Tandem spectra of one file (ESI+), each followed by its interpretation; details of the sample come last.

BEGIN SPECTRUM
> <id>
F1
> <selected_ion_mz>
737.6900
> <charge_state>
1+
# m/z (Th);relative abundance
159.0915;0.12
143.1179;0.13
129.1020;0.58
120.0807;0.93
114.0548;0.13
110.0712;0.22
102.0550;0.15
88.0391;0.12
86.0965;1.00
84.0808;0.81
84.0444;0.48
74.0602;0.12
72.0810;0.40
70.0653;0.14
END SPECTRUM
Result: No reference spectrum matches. Candidate ion formulas, none certain: C49H89N2O2+ (92% of fragment height). If C49H89N2O2+: fragments: 159.0915 C10H11N2+, 143.1179 C7H15N2O+, 129.1020 C6H13N2O+, 120.0807 C8H10N+, 114.0548 C5H8NO2+, 102.0550 C4H8NO2+, 88.0391 C3H6NO2+, 86.0965 C5H12N+, 84.0808 C5H10N+, 84.0444 C4H6NO+, 74.0602 C3H8NO+, 72.0810 C4H10N+, 70.0653 C4H8N+. Observed at 4.2 min.

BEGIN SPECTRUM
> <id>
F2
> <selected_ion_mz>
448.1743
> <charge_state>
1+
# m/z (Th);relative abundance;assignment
308.0895;0.05;C10H18N3O6S+
301.1211;0.07;C13H21N2O4S+
233.0585;0.05;
181.0673;0.05;C10H13OS+
179.0480;0.16;
162.0214;0.10;C5H8NO3S+
155.0523;0.07;C8H11OS+
142.0941;0.05;
141.0907;1.00;C8H13O2+
123.0801;0.85;C8H11O+
95.0853;0.37;C7H11+
76.0216;0.08;C2H6NS+
71.0493;0.16;C4H7O+
55.0182;0.13;C3H3O+
END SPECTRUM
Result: Ion formula probably C18H30N3O8S+. Observed at 2.1 min.

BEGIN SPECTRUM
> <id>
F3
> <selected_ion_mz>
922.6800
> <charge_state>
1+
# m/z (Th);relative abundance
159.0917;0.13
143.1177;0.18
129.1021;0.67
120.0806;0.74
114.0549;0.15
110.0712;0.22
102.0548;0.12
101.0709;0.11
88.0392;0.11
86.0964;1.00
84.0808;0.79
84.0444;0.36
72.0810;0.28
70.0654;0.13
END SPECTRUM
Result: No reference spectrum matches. No confident formula. By mass alone: 159.0917 C10H11N2+, 143.1177 C7H15N2O+, 129.1021 C6H13N2O+, 120.0806 C8H10N+, 114.0549 C5H8NO2+, 110.0712 C5H8N3+, 102.0548 C4H8NO2+, 101.0709 C4H9N2O+, 88.0392 C3H6NO2+, 86.0964 C5H12N+, 84.0808 C5H10N+, 84.0444 C4H6NO+, 72.0810 C4H10N+, 70.0654 C4H8N+. Observed at 4.1 min.

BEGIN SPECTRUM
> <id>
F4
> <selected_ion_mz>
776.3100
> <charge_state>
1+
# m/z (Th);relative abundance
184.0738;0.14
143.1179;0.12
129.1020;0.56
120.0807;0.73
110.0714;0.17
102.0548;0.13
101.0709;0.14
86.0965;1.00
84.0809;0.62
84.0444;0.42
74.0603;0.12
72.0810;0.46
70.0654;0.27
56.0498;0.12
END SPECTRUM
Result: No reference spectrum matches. No confident formula. By mass alone: 143.1179 C7H15N2O+, 129.1020 C6H13N2O+, 120.0807 C8H10N+, 110.0714 C5H8N3+, 102.0548 C4H8NO2+, 101.0709 C4H9N2O+, 86.0965 C5H12N+, 84.0809 C5H10N+, 84.0444 C4H6NO+, 74.0603 C3H8NO+, 72.0810 C4H10N+, 70.0654 C4H8N+, 56.0498 C3H6N+. Observed at 4.7 min.

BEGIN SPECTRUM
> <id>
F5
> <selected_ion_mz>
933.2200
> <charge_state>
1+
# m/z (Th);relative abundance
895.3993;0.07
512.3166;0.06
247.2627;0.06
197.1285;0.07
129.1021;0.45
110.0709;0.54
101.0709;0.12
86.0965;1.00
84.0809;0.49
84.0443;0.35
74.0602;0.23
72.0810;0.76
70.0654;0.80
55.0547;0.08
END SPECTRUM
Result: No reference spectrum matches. No confident formula. By mass alone: 129.1021 C6H13N2O+, 110.0709 C5H8N3+, 101.0709 C4H9N2O+, 86.0965 C5H12N+, 84.0809 C5H10N+, 84.0443 C4H6NO+, 74.0602 C3H8NO+, 72.0810 C4H10N+, 70.0654 C4H8N+, 55.0547 C4H7+. Observed at 3.6 min.

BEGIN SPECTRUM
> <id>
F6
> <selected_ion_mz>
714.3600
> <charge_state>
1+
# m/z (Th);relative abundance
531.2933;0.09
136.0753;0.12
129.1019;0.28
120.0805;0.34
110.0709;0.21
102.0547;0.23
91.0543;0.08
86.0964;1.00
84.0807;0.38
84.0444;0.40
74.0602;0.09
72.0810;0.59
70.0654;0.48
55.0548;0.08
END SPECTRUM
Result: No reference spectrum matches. No confident formula. By mass alone: 136.0753 C8H10NO+, 129.1019 C6H13N2O+, 120.0805 C8H10N+, 110.0709 C5H8N3+, 102.0547 C4H8NO2+, 91.0543 C7H7+, 86.0964 C5H12N+, 84.0807 C5H10N+, 84.0444 C4H6NO+, 74.0602 C3H8NO+, 72.0810 C4H10N+, 70.0654 C4H8N+, 55.0548 C4H7+. Observed at 4.7 min.

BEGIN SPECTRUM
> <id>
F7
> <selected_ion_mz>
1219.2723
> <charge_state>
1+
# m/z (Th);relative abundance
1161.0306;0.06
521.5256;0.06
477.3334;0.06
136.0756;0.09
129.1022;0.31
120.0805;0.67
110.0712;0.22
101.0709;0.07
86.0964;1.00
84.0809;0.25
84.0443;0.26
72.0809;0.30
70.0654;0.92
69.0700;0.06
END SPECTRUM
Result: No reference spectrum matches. No confident formula. By mass alone: 136.0756 C8H10NO+, 129.1022 C6H13N2O+, 120.0805 C8H10N+, 110.0712 C5H8N3+, 101.0709 C4H9N2O+, 86.0964 C5H12N+, 84.0809 C5H10N+, 84.0443 C4H6NO+, 72.0809 C4H10N+, 70.0654 C4H8N+, 69.0700 C5H9+. Observed at 4.9 min.

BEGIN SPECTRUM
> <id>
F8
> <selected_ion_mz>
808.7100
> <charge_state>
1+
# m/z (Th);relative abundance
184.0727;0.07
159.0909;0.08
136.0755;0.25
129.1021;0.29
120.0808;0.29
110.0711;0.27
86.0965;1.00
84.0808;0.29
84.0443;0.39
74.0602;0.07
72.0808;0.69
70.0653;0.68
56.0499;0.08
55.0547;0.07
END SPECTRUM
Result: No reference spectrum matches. No confident formula. By mass alone: 159.0909 C10H11N2+, 136.0755 C8H10NO+, 129.1021 C6H13N2O+, 120.0808 C8H10N+, 110.0711 C5H8N3+, 86.0965 C5H12N+, 84.0808 C5H10N+, 84.0443 C4H6NO+, 74.0602 C3H8NO+, 72.0808 C4H10N+, 70.0653 C4H8N+, 56.0499 C3H6N+, 55.0547 C4H7+. Observed at 4.9 min.

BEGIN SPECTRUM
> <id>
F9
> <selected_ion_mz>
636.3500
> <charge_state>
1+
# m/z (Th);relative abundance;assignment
184.0731;1.00;C5H15NO4P+
124.9998;0.07;C2H6O4P+
104.1069;0.13;C5H14NO+
86.0964;0.20;C5H12N+
END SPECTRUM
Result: Ion formula probably C30H55NO11P+. Class: Glycerophospholipids. Observed at 4.7 min.

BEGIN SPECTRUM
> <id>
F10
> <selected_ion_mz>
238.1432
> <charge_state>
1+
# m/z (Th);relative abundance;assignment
238.1433;0.73;C13H20NO3+ (precursor)
181.0846;0.08;
178.1223;1.00;C11H16NO+
162.9301;0.06;
101.8552;0.06;
84.9597;0.12;
57.8925;0.05;
END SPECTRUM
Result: Likely formula C13H19NO3 ([M+H]+, ion C13H20NO3+). Observed at 4.7 min.

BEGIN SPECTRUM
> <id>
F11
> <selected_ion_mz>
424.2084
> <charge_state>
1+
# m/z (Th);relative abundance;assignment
424.2068;0.18;C18H35NO8P+ (precursor)
300.2430;0.04;
242.8984;0.04;
231.1337;0.05;
184.0731;0.71;C5H15NO4P+
124.9999;0.06;C2H6O4P+
104.1069;1.00;C5H14NO+
90.0855;0.04;
86.0965;0.17;C5H12N+
84.0805;0.04;C5H10N+
75.9529;0.04;
END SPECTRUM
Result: Likely formula C18H34NO8P ([M+H]+, ion C18H35NO8P+). Class: Glycerophospholipids. Observed at 3.0 min.

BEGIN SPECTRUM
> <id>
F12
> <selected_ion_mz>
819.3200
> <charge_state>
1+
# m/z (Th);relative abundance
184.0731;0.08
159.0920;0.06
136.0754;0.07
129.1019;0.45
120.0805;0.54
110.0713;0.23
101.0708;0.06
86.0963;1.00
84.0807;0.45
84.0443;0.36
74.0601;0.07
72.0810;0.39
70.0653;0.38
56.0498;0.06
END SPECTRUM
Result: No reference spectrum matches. No confident formula. By mass alone: 159.0920 C10H11N2+, 136.0754 C8H10NO+, 129.1019 C6H13N2O+, 120.0805 C8H10N+, 110.0713 C5H8N3+, 101.0708 C4H9N2O+, 86.0963 C5H12N+, 84.0807 C5H10N+, 84.0443 C4H6NO+, 74.0601 C3H8NO+, 72.0810 C4H10N+, 70.0653 C4H8N+, 56.0498 C3H6N+. Observed at 5.4 min.

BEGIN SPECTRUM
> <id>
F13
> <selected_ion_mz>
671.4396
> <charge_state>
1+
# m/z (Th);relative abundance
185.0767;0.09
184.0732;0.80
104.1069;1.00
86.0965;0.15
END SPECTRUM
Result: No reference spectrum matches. No confident formula. By mass alone: 104.1069 C5H14NO+, 86.0965 C5H12N+. Observed at 6.1 min.

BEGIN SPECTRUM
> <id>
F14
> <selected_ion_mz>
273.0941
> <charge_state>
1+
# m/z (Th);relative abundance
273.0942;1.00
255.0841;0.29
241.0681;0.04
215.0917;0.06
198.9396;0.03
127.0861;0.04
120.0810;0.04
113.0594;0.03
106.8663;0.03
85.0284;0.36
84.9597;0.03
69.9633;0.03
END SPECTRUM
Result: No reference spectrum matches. Candidate ion formulas, none certain: C10H18NaO7+ (61% of fragment height); C16H17O2S+ (53% of fragment height). If right, neutral C10H18O7, [M+Na]+. If C10H18NaO7+: peaks explained: 255.0841 C10H16NaO6+, 241.0681 C9H14NaO6+, 215.0917 C10H15O5+, 113.0594 C6H9O2+, 85.0284 C4H5O2+. Losses from the precursor: H2O to 255.0841, CH4O to 241.0681. Observed at 0.5 min.

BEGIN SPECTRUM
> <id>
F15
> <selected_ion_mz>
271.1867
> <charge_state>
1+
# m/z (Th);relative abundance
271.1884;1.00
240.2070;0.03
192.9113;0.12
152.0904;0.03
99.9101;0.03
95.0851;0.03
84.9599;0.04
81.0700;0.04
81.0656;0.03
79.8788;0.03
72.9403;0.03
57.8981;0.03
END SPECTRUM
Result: Reads as inorganic or metal-containing ion. This scan alone may not settle the call. Observed at 4.7 min.

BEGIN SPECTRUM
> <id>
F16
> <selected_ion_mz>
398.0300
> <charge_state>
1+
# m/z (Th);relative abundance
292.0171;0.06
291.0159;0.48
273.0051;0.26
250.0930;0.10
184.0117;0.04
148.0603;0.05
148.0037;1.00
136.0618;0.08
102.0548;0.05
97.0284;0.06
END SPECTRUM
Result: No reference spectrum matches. No confident formula. By mass alone: 148.0603 C5H10NO4+, 136.0618 C5H6N5+, 97.0284 C5H5O2+. Observed at 0.3 min.

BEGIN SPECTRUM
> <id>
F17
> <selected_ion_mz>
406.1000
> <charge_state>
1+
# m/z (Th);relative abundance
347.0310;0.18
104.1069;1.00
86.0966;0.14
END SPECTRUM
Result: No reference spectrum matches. No confident formula. By mass alone: 104.1069 C5H14NO+, 86.0966 C5H12N+. Observed at 0.5 min.

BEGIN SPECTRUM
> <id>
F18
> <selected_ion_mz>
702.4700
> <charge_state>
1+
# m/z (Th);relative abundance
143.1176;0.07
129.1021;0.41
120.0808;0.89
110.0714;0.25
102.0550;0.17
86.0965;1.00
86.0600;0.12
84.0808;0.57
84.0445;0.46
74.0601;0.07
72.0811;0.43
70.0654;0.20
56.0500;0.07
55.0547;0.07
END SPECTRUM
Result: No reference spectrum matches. Candidate ion formulas, none certain: C36H68N3O8S+ (95% of fragment height). By mass alone: 143.1176 C7H15N2O+, 129.1021 C6H13N2O+, 120.0808 C8H10N+, 110.0714 C5H8N3+, 102.0550 C4H8NO2+, 86.0965 C5H12N+, 86.0600 C4H8NO+, 84.0808 C5H10N+, 84.0445 C4H6NO+, 74.0601 C3H8NO+, 72.0811 C4H10N+, 70.0654 C4H8N+, 56.0500 C3H6N+, 55.0547 C4H7+. Observed at 4.3 min.

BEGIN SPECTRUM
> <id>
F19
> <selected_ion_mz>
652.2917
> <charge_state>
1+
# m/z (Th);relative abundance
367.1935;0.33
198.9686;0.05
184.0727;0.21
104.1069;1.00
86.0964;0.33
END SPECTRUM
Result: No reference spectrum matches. No confident formula. By mass alone: 104.1069 C5H14NO+, 86.0964 C5H12N+. Observed at 6.0 min.

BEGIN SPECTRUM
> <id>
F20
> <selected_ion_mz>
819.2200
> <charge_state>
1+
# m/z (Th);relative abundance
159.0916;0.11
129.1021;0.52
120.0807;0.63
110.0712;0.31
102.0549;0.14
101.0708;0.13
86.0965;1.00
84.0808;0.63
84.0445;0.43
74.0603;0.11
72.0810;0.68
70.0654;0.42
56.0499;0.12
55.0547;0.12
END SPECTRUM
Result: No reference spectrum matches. No confident formula. By mass alone: 159.0916 C10H11N2+, 129.1021 C6H13N2O+, 120.0807 C8H10N+, 110.0712 C5H8N3+, 102.0549 C4H8NO2+, 101.0708 C4H9N2O+, 86.0965 C5H12N+, 84.0808 C5H10N+, 84.0445 C4H6NO+, 74.0603 C3H8NO+, 72.0810 C4H10N+, 70.0654 C4H8N+, 56.0499 C3H6N+, 55.0547 C4H7+. Observed at 4.5 min.

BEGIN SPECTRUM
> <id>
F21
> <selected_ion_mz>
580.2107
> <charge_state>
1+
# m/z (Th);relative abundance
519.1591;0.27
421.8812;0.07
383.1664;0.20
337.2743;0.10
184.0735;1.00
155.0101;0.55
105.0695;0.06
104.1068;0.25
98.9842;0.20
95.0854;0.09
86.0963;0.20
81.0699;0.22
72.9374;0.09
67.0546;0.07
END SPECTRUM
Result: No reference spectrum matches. No confident formula. By mass alone: 105.0695 C8H9+, 104.1068 C5H14NO+, 95.0854 C7H11+, 86.0963 C5H12N+, 81.0699 C6H9+, 67.0546 C5H7+. Observed at 6.0 min.

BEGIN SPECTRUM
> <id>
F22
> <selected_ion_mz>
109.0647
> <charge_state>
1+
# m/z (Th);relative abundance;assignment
109.0647;1.00;C7H9O+ (precursor)
105.0031;0.15;
100.0241;0.06;
96.0094;0.05;
87.0040;0.36;
86.9926;0.12;
81.0699;0.90;C6H9+
81.0336;0.20;C5H5O+
80.0575;0.04;
79.0543;0.76;C6H7+
67.9352;0.04;
67.0545;0.36;C5H7+
53.0390;0.14;C4H5+
END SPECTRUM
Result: Likely formula C7H8O ([M+H]+, ion C7H9O+). Observed at 3.1 min.

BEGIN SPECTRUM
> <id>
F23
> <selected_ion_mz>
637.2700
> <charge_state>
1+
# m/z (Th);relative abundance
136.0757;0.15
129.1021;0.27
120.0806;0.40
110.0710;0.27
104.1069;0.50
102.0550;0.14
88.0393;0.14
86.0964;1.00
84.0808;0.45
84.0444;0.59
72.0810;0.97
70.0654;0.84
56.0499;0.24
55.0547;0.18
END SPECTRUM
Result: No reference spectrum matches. Candidate ion formulas, none certain: C29H41N4O12+ (100% of fragment height). By mass alone: 136.0757 C8H10NO+, 129.1021 C6H13N2O+, 120.0806 C8H10N+, 110.0710 C5H8N3+, 104.1069 C5H14NO+, 102.0550 C4H8NO2+, 88.0393 C3H6NO2+, 86.0964 C5H12N+, 84.0808 C5H10N+, 84.0444 C4H6NO+, 72.0810 C4H10N+, 70.0654 C4H8N+, 56.0499 C3H6N+, 55.0547 C4H7+. Observed at 4.5 min.

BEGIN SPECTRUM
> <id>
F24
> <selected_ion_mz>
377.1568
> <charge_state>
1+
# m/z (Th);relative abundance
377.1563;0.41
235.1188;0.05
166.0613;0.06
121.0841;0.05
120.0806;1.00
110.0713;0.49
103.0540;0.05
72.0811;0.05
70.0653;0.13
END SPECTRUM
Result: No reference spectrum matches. No confident formula. By mass alone: 120.0806 C8H10N+, 110.0713 C5H8N3+, 103.0540 C8H7+, 70.0653 C4H8N+. Observed at 2.8 min.

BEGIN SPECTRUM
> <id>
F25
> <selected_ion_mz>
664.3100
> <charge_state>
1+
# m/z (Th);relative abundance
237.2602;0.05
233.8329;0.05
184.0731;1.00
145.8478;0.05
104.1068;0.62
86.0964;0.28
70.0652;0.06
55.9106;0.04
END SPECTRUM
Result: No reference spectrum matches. Candidate ion formulas, none certain: C37H46NO10+ (70% of fragment height). By mass alone: 104.1068 C5H14NO+, 86.0964 C5H12N+, 70.0652 C4H8N+. Observed at 3.3 min.

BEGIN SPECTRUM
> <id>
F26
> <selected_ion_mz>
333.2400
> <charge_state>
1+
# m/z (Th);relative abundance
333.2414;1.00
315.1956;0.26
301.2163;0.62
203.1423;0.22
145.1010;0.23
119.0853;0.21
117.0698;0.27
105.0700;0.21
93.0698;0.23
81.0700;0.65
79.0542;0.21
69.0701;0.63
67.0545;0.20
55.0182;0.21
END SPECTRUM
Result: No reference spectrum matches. No confident formula. By mass alone: 119.0853 C9H11+, 117.0698 C9H9+, 105.0700 C8H9+, 93.0698 C7H9+, 81.0700 C6H9+, 79.0542 C6H7+, 69.0701 C5H9+, 67.0545 C5H7+, 55.0182 C3H3O+. Observed at 5.3 min.

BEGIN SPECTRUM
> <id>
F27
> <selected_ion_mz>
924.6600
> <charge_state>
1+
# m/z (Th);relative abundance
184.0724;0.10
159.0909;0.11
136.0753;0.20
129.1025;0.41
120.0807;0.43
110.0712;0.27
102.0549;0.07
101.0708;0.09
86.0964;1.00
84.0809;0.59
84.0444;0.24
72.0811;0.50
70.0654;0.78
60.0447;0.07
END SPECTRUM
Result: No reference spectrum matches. No confident formula. By mass alone: 159.0909 C10H11N2+, 136.0753 C8H10NO+, 129.1025 C6H13N2O+, 120.0807 C8H10N+, 110.0712 C5H8N3+, 102.0549 C4H8NO2+, 101.0708 C4H9N2O+, 86.0964 C5H12N+, 84.0809 C5H10N+, 84.0444 C4H6NO+, 72.0811 C4H10N+, 70.0654 C4H8N+, 60.0447 C2H6NO+. Observed at 4.8 min.

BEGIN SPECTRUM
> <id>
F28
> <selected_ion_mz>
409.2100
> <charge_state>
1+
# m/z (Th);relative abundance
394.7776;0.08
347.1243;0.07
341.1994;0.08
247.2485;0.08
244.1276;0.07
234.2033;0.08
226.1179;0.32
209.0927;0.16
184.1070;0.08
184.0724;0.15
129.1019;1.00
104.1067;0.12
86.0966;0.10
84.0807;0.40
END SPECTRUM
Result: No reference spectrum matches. No confident formula. By mass alone: 129.1019 C6H13N2O+, 104.1067 C5H14NO+, 86.0966 C5H12N+, 84.0807 C5H10N+. Observed at 2.4 min.

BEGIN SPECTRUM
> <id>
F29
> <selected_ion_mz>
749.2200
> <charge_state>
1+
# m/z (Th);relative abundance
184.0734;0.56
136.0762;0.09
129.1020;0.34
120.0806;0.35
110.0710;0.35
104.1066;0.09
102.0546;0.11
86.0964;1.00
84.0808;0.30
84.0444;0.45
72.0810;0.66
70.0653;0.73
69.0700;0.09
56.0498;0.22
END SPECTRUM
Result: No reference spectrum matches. Candidate ion formulas, none certain: C25H41N4O22+ (95% of fragment height). By mass alone: 136.0762 C8H10NO+, 129.1020 C6H13N2O+, 120.0806 C8H10N+, 110.0710 C5H8N3+, 104.1066 C5H14NO+, 102.0546 C4H8NO2+, 86.0964 C5H12N+, 84.0808 C5H10N+, 84.0444 C4H6NO+, 72.0810 C4H10N+, 70.0653 C4H8N+, 69.0700 C5H9+, 56.0498 C3H6N+. Observed at 4.8 min.

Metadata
Source: Mus musculus
Acquired on: Q Exactive
Preparation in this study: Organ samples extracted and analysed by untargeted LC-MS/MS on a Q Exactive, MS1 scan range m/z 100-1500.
Material: heart
Sex: female
Title: ABX 3D Mouse Plates 22-28
